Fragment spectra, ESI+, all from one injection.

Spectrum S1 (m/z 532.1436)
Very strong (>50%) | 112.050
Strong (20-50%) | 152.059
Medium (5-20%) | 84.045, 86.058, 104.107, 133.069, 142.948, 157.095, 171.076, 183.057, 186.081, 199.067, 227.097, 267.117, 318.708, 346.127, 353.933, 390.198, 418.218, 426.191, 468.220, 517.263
Best ion formula, uncertain: C19H27N5O11P+. Retention time: 162 s.
Chance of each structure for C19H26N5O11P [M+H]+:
Cc1cn(C2CC(OP(=O)(O)OCC3OC(n4ccc(N)nc4=O)CC3O)C(CO)O2)c(=O)[nH]c1=O, p=0.30
Cc1cn(C2CC(O)C(COP(=O)(O)OC3CC(n4ccc(N)nc4=O)OC3CO)O2)c(=O)[nH]c1=O, p=0.08
something else, p=0.62
Peaks:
267.117 = C9H19N2O7+
112.050 = C4H6N3O+
104.107 = C5H14NO+
84.045 = C4H6NO+

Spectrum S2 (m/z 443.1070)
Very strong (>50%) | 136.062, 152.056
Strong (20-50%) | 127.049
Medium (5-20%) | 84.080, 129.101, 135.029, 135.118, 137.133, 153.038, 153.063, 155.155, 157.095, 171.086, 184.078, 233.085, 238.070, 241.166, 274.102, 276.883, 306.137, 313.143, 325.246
Low-mass fragments fit 155.155 C9H19N2+, 137.133 C10H17+, 135.118 C10H15+, 84.080 C5H10N+. No confident formula. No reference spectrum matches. Retention time: 161 s.

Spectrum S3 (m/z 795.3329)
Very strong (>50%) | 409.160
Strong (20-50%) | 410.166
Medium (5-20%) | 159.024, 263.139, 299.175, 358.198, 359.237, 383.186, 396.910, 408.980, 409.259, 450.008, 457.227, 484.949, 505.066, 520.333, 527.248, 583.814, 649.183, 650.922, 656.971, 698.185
Best ion formula, uncertain: C44H52NaO12+. Another ion of the same compound would help confirm this. Retention time: 336 s.
Peaks:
457.227 = C19H37O12+
409.259 = C23H37O6+
383.186 = C23H27O5+
263.139 = C17H20NaO+

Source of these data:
Study organism: Homo sapiens
Instrument: maXis
Preparation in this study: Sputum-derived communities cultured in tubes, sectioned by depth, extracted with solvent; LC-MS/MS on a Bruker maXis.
Material: sputum culture section
Title: 3D WinCF Tubes
Tags: cystic fibrosis
MassIVE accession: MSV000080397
